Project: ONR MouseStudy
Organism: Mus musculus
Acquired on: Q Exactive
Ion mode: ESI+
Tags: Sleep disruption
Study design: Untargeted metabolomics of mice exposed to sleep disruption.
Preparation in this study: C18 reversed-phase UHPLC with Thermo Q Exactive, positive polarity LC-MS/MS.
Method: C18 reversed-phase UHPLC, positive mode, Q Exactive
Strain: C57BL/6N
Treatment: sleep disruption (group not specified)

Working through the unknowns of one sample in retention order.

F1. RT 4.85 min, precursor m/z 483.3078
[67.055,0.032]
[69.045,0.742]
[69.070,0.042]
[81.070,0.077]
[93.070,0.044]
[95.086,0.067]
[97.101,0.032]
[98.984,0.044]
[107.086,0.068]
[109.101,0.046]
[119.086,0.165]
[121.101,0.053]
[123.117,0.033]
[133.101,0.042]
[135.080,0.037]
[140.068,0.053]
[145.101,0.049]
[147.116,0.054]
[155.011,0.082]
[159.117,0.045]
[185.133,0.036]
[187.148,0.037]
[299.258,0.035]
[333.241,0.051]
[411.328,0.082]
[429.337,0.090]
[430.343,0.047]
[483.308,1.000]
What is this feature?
C28H44NaO5+; most likely C28H44O5 as [M+Na]+. No structure assigned.

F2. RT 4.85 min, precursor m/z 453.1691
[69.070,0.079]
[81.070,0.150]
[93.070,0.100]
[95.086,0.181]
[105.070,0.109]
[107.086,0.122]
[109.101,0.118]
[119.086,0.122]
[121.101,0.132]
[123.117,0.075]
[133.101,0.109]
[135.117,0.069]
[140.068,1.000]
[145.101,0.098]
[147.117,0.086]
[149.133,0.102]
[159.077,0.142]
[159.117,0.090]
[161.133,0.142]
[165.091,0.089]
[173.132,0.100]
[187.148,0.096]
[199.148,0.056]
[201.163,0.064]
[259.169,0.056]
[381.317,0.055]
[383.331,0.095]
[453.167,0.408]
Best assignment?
Fragments with one fitting formula: 161.133 C12H17+, 121.101 C9H13+, 119.086 C9H11+, 95.086 C7H11+, 81.070 C6H9+.

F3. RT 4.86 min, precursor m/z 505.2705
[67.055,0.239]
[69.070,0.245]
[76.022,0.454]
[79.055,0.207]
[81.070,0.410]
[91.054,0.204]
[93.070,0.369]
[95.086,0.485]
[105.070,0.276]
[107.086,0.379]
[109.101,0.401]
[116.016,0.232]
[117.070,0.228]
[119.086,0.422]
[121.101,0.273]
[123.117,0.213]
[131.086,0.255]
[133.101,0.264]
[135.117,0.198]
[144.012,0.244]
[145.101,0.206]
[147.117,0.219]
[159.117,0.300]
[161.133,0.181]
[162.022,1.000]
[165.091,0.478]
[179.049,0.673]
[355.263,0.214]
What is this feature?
Tentative composition C27H41N2O5S+.

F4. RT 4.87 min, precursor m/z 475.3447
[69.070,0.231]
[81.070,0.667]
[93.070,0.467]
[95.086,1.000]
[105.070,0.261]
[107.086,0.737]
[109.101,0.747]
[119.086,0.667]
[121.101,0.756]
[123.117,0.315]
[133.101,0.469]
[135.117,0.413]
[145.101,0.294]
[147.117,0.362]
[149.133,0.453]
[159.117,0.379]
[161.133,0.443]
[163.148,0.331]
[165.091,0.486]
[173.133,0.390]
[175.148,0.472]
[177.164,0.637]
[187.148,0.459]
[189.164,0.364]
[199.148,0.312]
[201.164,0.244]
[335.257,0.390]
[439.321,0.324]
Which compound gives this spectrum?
Tentative composition C29H47O5+.

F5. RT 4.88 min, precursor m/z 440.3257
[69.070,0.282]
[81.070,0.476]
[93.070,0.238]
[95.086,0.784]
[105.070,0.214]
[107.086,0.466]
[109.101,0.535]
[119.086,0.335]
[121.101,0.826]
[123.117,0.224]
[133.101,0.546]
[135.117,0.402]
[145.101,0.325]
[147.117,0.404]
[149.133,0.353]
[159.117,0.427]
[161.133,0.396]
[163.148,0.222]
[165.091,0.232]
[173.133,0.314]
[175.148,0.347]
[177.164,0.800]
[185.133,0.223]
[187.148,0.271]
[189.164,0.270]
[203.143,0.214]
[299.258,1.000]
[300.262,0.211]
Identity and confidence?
Tentative composition C29H43O3+. What was isolated is the M+1 isotope of that ion.

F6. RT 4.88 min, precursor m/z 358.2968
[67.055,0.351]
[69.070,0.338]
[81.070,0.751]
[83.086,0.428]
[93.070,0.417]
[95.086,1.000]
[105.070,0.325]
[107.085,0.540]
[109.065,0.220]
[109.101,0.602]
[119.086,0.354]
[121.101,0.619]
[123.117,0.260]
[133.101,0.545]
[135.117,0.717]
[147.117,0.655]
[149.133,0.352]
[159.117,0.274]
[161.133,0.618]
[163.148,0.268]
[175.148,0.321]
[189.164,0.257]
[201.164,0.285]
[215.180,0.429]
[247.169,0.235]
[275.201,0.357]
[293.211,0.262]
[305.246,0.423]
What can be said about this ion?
C20H40NO4+; most likely C20H36O4 as [M+NH4]+. No structure assigned. A better scan would help confirm this.

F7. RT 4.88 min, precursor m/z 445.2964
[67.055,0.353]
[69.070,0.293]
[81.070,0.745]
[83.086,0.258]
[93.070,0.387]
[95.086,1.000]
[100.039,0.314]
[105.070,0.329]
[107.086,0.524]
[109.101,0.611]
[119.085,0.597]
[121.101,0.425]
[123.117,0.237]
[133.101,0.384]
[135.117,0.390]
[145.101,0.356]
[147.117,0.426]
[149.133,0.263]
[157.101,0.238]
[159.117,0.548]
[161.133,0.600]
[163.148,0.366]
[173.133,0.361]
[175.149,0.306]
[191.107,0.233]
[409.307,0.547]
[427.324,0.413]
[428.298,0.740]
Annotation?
Fragments with one fitting formula: 161.133 C12H17+, 119.085 C9H11+, 109.101 C8H13+, 95.086 C7H11+, 81.070 C6H9+.

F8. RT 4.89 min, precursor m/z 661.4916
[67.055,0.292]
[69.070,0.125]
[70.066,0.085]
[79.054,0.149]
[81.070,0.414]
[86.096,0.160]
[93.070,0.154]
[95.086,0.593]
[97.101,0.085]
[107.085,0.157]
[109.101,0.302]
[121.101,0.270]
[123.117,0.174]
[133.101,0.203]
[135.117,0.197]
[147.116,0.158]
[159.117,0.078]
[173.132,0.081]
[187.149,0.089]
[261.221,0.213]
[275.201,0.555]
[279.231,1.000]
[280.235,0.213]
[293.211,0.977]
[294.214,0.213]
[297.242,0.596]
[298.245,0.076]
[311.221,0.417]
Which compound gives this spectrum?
Fragments with one fitting formula: 121.101 C9H13+, 109.101 C8H13+, 95.086 C7H11+, 81.070 C6H9+, 67.055 C5H7+. Ranked ion formulas (unconfirmed): C35H70N2O7P+, score 0.09.

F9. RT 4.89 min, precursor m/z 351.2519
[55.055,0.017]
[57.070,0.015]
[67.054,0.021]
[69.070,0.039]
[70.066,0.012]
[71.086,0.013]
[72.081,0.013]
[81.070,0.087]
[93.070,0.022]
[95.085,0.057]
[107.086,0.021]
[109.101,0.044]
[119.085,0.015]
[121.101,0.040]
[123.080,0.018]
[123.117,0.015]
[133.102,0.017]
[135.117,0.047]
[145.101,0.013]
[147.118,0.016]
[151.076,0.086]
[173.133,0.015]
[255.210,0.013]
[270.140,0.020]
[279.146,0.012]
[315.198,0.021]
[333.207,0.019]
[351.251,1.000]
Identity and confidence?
Fragments with one fitting formula: 135.117 C10H15+, 121.101 C9H13+, 109.101 C8H13+, 95.085 C7H11+, 81.070 C6H9+.

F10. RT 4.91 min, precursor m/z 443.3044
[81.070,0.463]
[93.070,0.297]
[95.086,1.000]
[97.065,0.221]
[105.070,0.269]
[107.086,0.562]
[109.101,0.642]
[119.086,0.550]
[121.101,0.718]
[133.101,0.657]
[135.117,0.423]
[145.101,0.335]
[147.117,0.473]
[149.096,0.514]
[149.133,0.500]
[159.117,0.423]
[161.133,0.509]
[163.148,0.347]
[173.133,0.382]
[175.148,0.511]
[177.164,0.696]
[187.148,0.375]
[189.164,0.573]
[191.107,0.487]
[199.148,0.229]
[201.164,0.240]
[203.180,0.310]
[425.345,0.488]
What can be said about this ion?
Fragments with one fitting formula: 133.101 C10H13+, 121.101 C9H13+, 109.101 C8H13+, 107.086 C8H11+, 95.086 C7H11+. Ranked ion formulas (unconfirmed): C30H39N2O+, score 0.09.

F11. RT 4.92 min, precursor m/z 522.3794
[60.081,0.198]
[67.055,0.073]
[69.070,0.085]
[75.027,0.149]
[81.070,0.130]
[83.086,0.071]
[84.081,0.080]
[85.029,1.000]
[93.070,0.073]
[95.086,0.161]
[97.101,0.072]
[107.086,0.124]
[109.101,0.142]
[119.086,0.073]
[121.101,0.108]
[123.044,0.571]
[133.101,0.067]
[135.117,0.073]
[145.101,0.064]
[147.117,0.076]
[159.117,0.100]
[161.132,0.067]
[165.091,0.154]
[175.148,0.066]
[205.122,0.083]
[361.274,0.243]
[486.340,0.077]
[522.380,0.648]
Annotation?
C30H52NO6+; most likely C30H51NO6 as [M+H]+. No structure assigned.
Candidates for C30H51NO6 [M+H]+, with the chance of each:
C[N+](C)(C)CC(CC(=O)[O-])OC(=O)CCCCCCCCCCCCCCCCc1cc(O)cc(O)c1 (in silico): 13%
CC(CCCCCCCCCCCCCCc1cc(O)cc(O)c1)C(=O)OC(CC(=O)[O-])C[N+](C)(C)C (in silico): 4%
other: 83%

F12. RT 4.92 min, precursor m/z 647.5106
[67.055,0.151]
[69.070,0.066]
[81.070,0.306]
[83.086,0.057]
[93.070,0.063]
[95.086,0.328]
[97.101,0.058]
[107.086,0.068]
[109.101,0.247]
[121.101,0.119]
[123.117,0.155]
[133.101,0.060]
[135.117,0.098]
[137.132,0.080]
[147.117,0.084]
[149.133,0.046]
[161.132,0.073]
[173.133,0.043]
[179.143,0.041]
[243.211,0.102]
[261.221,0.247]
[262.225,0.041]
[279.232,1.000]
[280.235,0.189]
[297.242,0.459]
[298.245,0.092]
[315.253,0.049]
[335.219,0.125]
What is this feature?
Tentative composition C36H71O9+. Another ion of the same compound would help confirm this.

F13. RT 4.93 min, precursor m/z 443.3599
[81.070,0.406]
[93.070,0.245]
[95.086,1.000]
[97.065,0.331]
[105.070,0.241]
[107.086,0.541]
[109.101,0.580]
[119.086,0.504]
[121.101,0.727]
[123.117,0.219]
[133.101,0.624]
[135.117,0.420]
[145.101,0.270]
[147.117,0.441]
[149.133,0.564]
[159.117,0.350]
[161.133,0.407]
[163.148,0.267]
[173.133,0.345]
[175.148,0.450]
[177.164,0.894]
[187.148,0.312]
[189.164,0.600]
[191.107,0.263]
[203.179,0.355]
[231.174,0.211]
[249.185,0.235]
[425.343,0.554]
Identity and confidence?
Fragments with one fitting formula: 149.133 C11H17+, 133.101 C10H13+, 121.101 C9H13+, 109.101 C8H13+, 95.086 C7H11+. Ranked ion formulas (unconfirmed): C23H47N4O4+, score 0.09.

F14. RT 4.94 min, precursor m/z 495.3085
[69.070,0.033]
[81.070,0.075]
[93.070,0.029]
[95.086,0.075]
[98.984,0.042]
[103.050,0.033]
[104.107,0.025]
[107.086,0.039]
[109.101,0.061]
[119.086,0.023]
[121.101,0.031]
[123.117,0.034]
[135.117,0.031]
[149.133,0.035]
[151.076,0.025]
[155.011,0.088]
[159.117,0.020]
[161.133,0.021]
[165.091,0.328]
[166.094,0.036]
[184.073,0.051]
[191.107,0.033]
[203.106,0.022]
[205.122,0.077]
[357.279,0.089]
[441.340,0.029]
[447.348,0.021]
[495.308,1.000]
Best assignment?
Tentative composition C29H44NaO5+. Another ion of the same compound would help confirm this.

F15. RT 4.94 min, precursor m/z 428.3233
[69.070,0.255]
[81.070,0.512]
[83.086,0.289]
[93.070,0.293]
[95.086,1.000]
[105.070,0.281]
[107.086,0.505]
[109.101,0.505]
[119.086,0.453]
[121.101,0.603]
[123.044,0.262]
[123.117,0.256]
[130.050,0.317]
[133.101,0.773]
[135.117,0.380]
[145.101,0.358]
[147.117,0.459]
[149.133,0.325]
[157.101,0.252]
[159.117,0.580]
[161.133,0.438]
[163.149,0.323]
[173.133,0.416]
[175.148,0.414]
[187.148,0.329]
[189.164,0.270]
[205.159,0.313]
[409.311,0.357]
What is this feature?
Tentative composition C28H43O3+. What was isolated is the M+1 isotope of that ion.

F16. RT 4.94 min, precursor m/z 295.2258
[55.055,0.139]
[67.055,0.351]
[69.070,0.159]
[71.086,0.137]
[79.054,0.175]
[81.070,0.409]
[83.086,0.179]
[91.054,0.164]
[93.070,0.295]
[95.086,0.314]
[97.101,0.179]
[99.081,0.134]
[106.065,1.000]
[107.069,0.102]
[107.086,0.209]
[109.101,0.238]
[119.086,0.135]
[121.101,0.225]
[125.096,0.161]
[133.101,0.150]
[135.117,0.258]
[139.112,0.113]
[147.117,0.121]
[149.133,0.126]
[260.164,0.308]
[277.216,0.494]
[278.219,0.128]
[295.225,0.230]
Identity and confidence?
Losses from the precursor: H2O to 277.216. The ion is C18H31O3+.

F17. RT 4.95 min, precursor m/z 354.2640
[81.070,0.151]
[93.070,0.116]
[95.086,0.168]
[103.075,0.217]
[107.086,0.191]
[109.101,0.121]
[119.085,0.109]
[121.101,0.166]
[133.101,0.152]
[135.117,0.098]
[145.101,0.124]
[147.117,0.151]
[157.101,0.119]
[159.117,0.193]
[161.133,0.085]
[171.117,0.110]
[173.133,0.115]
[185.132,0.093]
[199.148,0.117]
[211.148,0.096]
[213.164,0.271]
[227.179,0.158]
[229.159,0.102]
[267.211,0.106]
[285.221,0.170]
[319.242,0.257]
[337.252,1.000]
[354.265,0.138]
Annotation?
The ion is C20H36NO4+. A better scan would help confirm this.

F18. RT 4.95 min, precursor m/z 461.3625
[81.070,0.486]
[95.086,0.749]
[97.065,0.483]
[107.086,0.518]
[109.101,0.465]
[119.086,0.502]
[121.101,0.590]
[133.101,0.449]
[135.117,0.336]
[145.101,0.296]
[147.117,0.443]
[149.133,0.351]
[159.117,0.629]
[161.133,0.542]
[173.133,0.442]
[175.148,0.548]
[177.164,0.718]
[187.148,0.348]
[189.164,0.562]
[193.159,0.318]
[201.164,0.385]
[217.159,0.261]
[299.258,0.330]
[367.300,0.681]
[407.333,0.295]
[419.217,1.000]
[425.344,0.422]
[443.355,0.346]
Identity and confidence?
Losses from the precursor: 2 H2O to 425.344, 3 H2O to 407.333. C29H49O4+; most likely C29H48O4 as [M+H]+. No structure assigned.

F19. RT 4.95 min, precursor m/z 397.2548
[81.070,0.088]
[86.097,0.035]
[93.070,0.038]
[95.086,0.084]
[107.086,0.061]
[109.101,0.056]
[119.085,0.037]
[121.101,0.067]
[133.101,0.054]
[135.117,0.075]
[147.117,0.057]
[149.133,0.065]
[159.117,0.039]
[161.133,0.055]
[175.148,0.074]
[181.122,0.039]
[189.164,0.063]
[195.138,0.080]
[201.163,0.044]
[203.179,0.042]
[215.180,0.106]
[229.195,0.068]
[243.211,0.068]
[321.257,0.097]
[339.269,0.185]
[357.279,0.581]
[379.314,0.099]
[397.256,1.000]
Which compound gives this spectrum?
Tentative composition C20H38NaO6+. Another ion of the same compound would help confirm this.
